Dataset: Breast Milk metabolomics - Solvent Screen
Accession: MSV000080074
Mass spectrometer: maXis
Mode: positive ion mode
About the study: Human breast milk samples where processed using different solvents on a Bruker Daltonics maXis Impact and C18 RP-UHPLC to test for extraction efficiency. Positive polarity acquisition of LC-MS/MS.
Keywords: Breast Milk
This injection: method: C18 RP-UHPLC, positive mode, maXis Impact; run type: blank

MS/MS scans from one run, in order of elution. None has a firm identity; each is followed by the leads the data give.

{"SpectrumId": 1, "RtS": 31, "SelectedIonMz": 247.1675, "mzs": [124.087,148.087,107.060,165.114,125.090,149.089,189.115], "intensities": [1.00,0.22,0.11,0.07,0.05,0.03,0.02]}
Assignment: Ion formula probably C12H19N6+. Confidence 0.74.
Fragment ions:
107.060 C6H7N2+
124.087 C6H10N3+
148.087 C8H10N3+
165.114 C8H13N4+

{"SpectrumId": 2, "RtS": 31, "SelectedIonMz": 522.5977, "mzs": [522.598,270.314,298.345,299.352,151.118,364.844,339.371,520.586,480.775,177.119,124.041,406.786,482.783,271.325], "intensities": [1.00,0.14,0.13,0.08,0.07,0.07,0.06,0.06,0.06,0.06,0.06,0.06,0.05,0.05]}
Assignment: Ion formula probably C36H76N+.

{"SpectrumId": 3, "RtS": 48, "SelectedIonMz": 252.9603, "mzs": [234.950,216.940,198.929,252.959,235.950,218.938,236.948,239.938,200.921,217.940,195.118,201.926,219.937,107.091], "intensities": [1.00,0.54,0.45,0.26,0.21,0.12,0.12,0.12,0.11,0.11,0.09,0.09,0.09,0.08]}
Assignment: Reads as inorganic or metal-containing ion. A better scan would help confirm this. Confidence 0.75.

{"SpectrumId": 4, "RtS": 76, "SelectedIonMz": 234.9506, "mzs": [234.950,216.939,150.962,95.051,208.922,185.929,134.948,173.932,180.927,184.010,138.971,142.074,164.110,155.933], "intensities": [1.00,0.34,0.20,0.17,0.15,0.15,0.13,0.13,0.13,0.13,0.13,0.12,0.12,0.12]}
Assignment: Neutral losses: H2O to 216.939.

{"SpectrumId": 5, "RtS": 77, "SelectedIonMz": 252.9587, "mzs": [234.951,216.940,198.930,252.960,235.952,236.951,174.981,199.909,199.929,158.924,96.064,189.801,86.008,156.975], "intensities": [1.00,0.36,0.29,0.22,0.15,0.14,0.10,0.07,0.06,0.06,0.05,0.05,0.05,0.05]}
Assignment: Reads as inorganic or metal-containing ion. Confidence 0.80.

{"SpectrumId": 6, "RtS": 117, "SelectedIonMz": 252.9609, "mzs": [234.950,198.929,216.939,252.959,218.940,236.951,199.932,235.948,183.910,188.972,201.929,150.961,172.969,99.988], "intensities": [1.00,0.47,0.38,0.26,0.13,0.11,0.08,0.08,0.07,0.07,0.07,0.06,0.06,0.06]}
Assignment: Reads as inorganic or metal-containing ion. A better scan would help confirm this. Confidence 0.70.

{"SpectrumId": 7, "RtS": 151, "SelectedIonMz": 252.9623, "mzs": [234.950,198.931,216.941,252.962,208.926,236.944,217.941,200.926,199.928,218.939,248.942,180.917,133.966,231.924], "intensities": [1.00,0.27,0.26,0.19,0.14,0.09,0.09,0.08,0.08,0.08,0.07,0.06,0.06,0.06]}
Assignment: Neutral losses: H2O to 234.950, 2 H2O to 216.941, 3 H2O to 198.931.

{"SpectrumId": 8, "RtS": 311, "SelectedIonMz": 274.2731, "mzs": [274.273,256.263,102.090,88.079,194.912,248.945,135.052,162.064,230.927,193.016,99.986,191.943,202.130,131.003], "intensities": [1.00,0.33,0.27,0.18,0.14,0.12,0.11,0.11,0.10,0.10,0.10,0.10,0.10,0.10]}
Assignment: Ion formula probably C16H36NO2+.

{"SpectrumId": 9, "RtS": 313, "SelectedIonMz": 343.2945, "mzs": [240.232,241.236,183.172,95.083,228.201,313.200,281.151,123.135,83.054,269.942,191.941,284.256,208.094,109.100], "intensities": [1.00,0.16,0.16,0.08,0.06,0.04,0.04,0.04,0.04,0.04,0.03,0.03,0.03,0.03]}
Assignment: Composition C19H39N2O3+; not identified further. A better scan would help confirm this. Confidence 0.96.
Fragment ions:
183.172 C12H23O+
240.232 C15H30NO+

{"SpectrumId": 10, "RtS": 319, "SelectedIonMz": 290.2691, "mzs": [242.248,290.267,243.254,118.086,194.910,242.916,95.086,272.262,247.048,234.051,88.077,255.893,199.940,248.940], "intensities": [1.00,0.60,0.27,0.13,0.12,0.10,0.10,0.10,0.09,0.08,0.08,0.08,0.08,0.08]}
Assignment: Ion formula probably C16H36NO3+. Confidence 0.86.
Fragment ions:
88.077 C4H10NO+
95.086 C7H11+
118.086 C5H12NO2+
242.248 C15H32NO+
290.267 C16H36NO3+ precursor

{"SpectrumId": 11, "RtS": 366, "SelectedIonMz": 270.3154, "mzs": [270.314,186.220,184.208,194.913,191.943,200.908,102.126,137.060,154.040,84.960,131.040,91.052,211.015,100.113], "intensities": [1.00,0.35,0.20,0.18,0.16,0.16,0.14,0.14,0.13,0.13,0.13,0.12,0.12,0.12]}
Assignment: Ion formula probably C18H40N+. Some main peaks are unassigned, so the spectrum may be mixed.

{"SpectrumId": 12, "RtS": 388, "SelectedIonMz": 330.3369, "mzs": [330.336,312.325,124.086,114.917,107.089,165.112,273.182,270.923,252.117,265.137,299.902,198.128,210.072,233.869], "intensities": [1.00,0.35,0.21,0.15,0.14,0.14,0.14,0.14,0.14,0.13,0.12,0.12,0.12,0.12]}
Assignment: Ion formula probably C20H44NO2+. Some main peaks are unassigned, so the spectrum may be mixed.

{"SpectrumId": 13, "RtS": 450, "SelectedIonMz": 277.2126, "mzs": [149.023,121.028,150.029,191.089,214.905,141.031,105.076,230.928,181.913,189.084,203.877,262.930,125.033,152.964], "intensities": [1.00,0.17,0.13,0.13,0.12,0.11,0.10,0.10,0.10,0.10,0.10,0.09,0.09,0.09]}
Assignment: Unassigned.

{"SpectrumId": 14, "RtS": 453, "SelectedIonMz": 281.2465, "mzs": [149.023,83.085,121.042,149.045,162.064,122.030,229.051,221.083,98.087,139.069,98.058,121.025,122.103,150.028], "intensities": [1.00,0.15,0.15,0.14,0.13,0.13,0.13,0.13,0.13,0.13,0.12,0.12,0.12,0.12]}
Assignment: Ion formula probably C18H33O2+. A better scan would help confirm this. Some main peaks are unassigned, so the spectrum may be mixed.

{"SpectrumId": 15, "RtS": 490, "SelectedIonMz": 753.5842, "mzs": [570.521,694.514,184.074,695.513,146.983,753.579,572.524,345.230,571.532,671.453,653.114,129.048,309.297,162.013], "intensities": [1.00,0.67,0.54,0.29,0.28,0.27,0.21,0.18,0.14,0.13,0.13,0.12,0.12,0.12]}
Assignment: Neutral losses: C3H9N to 694.514.

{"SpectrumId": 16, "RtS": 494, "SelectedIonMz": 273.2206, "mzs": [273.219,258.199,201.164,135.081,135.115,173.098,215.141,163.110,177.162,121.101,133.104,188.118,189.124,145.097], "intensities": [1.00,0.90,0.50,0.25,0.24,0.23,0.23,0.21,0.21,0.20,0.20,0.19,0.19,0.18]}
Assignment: Ion formula probably C19H29O+. Confidence 0.86.
Fragment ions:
121.101 C9H13+
135.081 C9H11O+
135.115 C10H15+
163.110 C11H15O+
177.162 C13H21+
201.164 C15H21+
273.219 C19H29O+ precursor

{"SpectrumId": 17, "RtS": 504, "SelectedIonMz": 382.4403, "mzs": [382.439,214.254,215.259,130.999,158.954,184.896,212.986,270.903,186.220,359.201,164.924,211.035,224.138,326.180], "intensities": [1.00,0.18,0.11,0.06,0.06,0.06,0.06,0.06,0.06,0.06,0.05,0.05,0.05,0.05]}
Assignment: Ion formula probably C26H56N+.

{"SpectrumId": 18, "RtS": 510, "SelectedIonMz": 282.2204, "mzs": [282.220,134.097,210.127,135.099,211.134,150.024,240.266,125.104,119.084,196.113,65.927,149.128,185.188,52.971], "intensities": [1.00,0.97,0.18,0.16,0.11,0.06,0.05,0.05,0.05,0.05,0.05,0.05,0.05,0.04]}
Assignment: Likely formula C20H27N ([M+H]+, ion C20H28N+). Confidence 0.81.
Possible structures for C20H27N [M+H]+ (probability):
0.43 DBDPA, CC(C)(C)c1ccc(Nc2ccc(C(C)(C)C)cc2)cc1
0.25 N-phenyl-4-(2,4,4-trimethylpentan-2-yl)aniline, CC(C)(C)CC(C)(C)c1ccc(Nc2ccccc2)cc1
0.32 not listed
Fragment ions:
134.097 C9H12N+
196.113 C14H14N+
210.127 C15H16N+
282.220 C20H28N+ precursor

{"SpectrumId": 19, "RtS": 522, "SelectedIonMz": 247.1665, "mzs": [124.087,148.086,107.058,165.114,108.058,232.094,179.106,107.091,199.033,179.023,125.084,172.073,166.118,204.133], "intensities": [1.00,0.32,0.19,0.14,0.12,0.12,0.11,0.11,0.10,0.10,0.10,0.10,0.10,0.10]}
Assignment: Ion formula probably C12H19N6+. Confidence 0.86.
Fragment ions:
124.087 C6H10N3+
125.084 C5H9N4+
148.086 C8H10N3+
165.114 C8H13N4+

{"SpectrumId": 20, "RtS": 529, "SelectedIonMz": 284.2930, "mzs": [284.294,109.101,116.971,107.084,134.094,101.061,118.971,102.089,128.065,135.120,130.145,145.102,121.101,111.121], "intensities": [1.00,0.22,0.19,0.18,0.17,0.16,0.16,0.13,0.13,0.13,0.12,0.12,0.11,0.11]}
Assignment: Ion formula probably C18H38NO+. A better scan would help confirm this. Some main peaks are unassigned, so the spectrum may be mixed.

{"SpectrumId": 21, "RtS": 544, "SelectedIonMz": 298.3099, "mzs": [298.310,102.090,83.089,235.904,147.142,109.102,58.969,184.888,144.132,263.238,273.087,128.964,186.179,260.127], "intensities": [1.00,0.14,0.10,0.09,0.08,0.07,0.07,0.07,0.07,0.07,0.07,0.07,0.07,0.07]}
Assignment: Ion formula probably C19H40NO+.

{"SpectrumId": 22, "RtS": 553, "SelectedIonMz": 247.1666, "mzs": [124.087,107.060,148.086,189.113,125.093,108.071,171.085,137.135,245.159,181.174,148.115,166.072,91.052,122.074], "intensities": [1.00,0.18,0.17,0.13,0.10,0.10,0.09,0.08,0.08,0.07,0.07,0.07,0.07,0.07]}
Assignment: Ion formula probably C16H23O2+. A better scan would help confirm this. Confidence 0.71.

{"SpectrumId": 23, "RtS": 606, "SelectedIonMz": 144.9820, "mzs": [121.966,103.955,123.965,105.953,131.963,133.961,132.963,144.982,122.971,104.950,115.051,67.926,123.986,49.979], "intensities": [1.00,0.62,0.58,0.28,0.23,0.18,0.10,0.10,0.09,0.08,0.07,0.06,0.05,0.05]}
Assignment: Reads as inorganic or metal-containing ion. Confidence 0.80.

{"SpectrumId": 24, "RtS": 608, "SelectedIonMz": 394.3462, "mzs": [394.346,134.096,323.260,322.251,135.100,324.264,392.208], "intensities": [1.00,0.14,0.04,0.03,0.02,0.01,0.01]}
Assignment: Likely DODPA, CC(C)(C)CC(C)(C)c1ccc(Nc2ccc(C(C)(C)CC(C)(C)C)cc2)cc1 (C28H43N, [M+H]+). Class: Benzene and substituted derivatives. Confidence 0.71.
Possible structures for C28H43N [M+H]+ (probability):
0.71 DODPA, CC(C)(C)CC(C)(C)c1ccc(Nc2ccc(C(C)(C)CC(C)(C)C)cc2)cc1
0.12 CCCCCC(C)(C)c1ccc(Nc2ccc(C(C)(C)CCCCC)cc2)cc1
0.04 CCC(C)(C)C(C)(C)c1ccc(Nc2ccc(C(C)(C)C(C)(C)CC)cc2)cc1
0.13 not listed
Fragment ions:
134.096 C9H12N+
322.251 C23H32N+
394.346 C28H44N+ precursor

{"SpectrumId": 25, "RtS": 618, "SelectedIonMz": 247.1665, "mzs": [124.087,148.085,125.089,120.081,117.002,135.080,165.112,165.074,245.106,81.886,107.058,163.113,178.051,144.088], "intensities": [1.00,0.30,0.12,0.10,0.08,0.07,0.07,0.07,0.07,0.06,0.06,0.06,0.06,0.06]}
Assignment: Ion formula probably C12H19N6+. A better scan would help confirm this. Confidence 0.75.
Fragment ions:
120.081 C8H10N+
124.087 C6H10N3+
148.085 C8H10N3+
165.112 C8H13N4+

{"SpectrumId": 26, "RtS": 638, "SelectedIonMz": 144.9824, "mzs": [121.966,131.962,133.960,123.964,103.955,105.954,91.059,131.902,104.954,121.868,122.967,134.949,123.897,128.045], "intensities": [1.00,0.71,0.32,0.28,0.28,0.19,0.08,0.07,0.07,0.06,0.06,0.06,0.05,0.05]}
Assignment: Reads as inorganic or metal-containing ion. Confidence 0.80.

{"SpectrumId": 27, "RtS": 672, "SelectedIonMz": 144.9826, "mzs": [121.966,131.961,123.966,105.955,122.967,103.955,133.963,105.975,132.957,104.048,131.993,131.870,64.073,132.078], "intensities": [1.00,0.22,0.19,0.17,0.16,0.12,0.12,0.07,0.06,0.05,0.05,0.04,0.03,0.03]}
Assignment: Reads as inorganic or metal-containing ion. Confidence 0.80.

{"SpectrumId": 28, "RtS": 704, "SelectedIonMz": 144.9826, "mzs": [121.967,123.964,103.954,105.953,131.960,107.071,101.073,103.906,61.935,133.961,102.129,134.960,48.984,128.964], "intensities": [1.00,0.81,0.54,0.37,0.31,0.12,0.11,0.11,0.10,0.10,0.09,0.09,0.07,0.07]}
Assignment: Reads as inorganic or metal-containing ion. Confidence 0.80.

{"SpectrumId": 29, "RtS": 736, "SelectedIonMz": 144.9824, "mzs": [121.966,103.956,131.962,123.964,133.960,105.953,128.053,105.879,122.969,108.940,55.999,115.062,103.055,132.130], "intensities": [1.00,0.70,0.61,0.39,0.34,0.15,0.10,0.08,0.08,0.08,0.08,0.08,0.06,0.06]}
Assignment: Reads as inorganic or metal-containing ion. Confidence 0.80.
